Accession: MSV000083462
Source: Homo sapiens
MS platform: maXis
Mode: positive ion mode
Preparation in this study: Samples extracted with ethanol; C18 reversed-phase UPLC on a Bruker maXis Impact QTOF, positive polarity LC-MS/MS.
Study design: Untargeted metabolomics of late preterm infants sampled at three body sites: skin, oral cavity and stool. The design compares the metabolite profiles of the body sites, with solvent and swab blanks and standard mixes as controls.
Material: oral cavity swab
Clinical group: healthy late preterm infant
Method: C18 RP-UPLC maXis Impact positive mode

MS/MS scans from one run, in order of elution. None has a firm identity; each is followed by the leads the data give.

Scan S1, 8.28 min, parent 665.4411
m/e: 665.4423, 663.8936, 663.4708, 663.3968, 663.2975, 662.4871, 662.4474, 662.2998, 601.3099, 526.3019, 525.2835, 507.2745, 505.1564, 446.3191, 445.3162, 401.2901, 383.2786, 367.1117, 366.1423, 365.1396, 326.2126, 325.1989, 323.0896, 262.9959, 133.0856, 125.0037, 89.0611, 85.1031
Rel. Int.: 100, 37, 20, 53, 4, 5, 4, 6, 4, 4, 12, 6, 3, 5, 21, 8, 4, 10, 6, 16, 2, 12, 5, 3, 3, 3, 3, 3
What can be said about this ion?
Low-mass fragments fit 89.0611 C4H9O2+, 85.1031 C6H13+. No formula scored well. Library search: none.

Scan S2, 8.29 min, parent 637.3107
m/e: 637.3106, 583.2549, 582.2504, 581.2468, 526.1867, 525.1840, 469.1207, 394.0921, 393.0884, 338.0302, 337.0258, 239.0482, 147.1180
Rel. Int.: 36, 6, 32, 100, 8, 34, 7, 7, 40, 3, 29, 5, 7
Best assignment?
Mass differences fit C4H8 to 581.2468. Candidate ion formulas, none certain: C29H49O15+, score 0.19. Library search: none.

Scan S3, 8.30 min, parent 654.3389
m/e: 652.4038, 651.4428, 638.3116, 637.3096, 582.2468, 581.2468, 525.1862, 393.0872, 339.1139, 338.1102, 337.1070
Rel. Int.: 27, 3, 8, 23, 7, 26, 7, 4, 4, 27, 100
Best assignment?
Mass differences fit NH3 to 637.3096. Candidate ion formulas, none certain: C33H53NO10P+, score 0.24; C35H48N3O9+, score 0.14; C40H48NO7+, score 0.09. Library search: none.

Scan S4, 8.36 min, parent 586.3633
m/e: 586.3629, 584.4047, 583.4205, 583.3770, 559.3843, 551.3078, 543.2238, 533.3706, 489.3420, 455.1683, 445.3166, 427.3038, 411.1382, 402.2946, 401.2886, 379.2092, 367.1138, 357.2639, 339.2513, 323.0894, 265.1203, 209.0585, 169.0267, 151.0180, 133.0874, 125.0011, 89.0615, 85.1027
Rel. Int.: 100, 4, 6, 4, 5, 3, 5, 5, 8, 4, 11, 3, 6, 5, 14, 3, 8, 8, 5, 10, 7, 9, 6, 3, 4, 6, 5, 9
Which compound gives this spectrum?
Low-mass fragments fit 89.0615 C4H9O2+, 85.1027 C6H13+. No formula scored well. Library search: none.

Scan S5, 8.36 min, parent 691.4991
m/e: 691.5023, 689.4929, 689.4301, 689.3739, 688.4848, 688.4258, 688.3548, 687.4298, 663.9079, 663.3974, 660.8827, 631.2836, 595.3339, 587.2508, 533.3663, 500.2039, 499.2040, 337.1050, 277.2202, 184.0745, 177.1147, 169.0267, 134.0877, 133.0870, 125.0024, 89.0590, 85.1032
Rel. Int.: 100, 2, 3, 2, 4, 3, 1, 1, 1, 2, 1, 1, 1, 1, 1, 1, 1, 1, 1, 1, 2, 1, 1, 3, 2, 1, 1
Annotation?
Low-mass fragments fit 89.0590 C4H9O2+, 85.1032 C6H13+. No formula scored well. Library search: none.

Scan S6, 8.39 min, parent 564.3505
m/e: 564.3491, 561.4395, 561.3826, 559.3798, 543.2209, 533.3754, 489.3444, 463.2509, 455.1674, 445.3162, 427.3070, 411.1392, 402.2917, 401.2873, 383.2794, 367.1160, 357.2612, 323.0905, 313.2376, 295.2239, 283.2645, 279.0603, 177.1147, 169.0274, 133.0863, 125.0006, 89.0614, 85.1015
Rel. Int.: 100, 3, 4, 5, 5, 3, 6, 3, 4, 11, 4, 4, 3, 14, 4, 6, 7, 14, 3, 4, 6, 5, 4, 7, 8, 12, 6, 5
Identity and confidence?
Low-mass fragments fit 89.0614 C4H9O2+, 85.1015 C6H13+. No formula scored well. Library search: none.

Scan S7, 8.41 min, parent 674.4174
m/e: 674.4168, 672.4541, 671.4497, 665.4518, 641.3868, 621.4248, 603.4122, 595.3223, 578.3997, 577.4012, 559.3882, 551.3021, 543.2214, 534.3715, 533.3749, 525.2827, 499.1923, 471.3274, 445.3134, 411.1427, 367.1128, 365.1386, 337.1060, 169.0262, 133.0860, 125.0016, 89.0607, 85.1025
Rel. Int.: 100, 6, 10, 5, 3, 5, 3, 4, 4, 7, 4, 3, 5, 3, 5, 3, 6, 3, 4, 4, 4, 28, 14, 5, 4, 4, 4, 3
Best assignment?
Low-mass fragments fit 89.0607 C4H9O2+, 85.1025 C6H13+. No formula scored well. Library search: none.

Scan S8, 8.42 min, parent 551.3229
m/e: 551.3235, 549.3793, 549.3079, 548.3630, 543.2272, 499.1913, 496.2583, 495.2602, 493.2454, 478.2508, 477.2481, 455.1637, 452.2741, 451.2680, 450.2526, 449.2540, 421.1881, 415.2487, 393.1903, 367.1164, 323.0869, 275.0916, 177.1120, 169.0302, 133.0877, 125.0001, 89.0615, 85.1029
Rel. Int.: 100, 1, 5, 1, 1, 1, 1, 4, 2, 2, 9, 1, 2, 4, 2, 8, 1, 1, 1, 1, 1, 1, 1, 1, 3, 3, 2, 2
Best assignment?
Best ion formula, uncertain: C33H44FN2O4+. A better scan would help confirm this. Estimated probability 0.71.
Candidates for C33H43FN2O4 [M+H]+, with the chance of each: Cc1nc2c(cc(C3CCC(C)(C)CC3)n2C)c(-c2cc(F)c3c(c2C)CCCO3)c1C(OC(C)(C)C)C(=O)O, p=27% | none of these, p=73%
Fragment ions: 551.3235 precursor | 493.2454 C29H34FN2O4+ (loss of C4H10) | 477.2481 C30H34FO4+ (loss of C3H10N2) | 452.2741 C32H35FN+ (loss of CH9NO4) | 449.2540 C29H34FO3+ | 421.1881 C25H26FN2O3+ | 415.2487 C29H32FO+ | 393.1903 C25H26FO3+ | 323.0869 C18H12FN2O3+ | 85.1029 C6H13+

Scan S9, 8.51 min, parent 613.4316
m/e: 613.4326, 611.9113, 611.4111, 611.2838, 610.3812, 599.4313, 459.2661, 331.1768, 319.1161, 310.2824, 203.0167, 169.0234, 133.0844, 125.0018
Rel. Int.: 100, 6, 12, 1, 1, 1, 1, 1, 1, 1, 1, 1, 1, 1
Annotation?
The ion is C32H62NaO9+. This ion alone may not settle the call.

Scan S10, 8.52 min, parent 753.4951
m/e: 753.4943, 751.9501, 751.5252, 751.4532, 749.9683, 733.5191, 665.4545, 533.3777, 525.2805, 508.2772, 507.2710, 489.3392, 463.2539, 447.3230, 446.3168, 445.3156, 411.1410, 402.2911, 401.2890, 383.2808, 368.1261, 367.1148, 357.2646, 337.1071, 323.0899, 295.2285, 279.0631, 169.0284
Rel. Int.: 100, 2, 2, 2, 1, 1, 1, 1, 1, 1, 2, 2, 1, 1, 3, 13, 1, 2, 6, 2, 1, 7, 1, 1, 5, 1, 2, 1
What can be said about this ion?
Candidate ion formulas, none certain: C45H69O9+, score 0.10. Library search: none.

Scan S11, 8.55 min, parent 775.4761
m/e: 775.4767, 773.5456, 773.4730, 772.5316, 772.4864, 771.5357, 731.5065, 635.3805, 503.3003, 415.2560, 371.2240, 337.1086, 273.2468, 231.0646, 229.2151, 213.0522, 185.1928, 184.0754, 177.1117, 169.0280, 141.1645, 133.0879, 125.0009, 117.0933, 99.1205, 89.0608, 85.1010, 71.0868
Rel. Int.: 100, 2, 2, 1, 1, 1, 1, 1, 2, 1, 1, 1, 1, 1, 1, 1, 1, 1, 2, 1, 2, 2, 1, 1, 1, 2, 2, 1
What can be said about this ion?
Low-mass fragments fit 141.1645 C10H21+, 89.0608 C4H9O2+, 85.1010 C6H13+, 71.0868 C5H11+. No formula scored well. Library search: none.

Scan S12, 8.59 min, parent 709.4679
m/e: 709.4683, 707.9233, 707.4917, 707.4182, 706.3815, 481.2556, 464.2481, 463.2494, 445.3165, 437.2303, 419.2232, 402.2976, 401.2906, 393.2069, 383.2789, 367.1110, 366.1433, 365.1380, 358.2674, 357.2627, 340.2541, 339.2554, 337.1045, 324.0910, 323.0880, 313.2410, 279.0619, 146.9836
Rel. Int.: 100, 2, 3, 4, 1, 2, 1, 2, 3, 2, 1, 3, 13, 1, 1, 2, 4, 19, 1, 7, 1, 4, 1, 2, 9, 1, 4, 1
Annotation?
Candidate ion formulas, none certain: C43H65O8+, score 0.15. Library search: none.

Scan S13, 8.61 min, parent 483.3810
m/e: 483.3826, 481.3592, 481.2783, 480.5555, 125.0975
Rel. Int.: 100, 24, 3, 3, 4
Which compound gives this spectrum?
The ion is C30H52NaO3+. A better scan would help confirm this.

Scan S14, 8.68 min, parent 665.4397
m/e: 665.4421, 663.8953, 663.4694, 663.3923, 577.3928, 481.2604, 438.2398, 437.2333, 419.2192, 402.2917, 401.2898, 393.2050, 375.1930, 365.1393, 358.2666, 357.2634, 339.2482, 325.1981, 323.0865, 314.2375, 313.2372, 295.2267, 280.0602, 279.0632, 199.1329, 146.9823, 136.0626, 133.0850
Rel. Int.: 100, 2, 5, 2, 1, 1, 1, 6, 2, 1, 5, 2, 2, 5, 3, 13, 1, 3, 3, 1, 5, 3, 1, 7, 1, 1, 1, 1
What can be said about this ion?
Candidate ion formulas, none certain: C41H61O7+, score 0.11. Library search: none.

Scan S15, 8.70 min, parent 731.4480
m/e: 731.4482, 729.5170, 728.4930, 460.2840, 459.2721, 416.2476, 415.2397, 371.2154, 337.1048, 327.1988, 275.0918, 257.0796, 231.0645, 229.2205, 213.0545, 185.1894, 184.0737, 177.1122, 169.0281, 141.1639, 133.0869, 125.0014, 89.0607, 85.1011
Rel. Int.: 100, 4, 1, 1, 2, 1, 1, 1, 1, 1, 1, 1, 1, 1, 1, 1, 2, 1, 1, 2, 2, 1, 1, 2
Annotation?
Low-mass fragments fit 141.1639 C10H21+, 89.0607 C4H9O2+, 85.1011 C6H13+. No formula scored well. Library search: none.

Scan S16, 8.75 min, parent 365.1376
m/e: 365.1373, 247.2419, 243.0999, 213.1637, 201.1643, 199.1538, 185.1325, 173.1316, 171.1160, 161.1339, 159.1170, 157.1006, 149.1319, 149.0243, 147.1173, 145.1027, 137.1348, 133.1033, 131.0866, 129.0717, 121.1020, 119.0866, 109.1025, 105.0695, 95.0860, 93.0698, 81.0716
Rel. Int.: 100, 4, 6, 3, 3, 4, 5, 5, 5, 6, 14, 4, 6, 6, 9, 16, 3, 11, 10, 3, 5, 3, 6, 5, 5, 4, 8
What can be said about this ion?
Best ion formula, uncertain: C22H21O5+. Estimated probability 0.64.
Fragment ions: 365.1373 precursor | 243.0999 C15H15O3+ | 185.1325 C14H17+ | 171.1160 C13H15+ | 159.1170 C12H15+ | 157.1006 C12H13+ | 149.0243 C8H5O3+ | 147.1173 C11H15+ | 145.1027 C11H13+ | 133.1033 C10H13+ | 131.0866 C10H11+ | 129.0717 C10H9+ | 121.1020 C9H13+ | 119.0866 C9H11+ | 109.1025 C8H13+ | 105.0695 C8H9+ | 95.0860 C7H11+ | 93.0698 C7H9+ | 81.0716 C6H9+

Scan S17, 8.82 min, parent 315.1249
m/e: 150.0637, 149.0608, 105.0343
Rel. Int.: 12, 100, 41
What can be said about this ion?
[M+H]+ of C18H18O5; probably Diethylene glycol dibenzoate, O=C(OCCOCCOC(=O)c1ccccc1)c1ccccc1 or a near isomer. Estimated probability 0.89.
Candidates for C18H18O5 [M+H]+, with the chance of each: Diethylene glycol dibenzoate, O=C(OCCOCCOC(=O)c1ccccc1)c1ccccc1, p=45% | none of these, p=55%
Fragment ions: 149.0608 C9H9O2+ | 105.0343 C7H5O+

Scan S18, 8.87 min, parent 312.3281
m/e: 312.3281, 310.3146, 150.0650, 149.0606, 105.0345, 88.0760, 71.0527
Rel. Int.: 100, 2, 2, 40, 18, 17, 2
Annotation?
The ion is C20H42NO+. A better scan would help confirm this.

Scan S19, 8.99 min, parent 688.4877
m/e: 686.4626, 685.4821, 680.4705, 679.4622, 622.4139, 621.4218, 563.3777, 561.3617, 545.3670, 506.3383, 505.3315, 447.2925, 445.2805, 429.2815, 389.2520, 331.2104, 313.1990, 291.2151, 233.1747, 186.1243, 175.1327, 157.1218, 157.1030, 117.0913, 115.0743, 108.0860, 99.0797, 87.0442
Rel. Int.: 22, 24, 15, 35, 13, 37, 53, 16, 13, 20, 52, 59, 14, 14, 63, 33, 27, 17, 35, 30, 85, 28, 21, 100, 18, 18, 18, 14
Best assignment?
Low-mass fragments fit 87.0442 C4H7O2+. Candidate ion formulas, none certain: C37H71NO8P+, score 0.15. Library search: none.
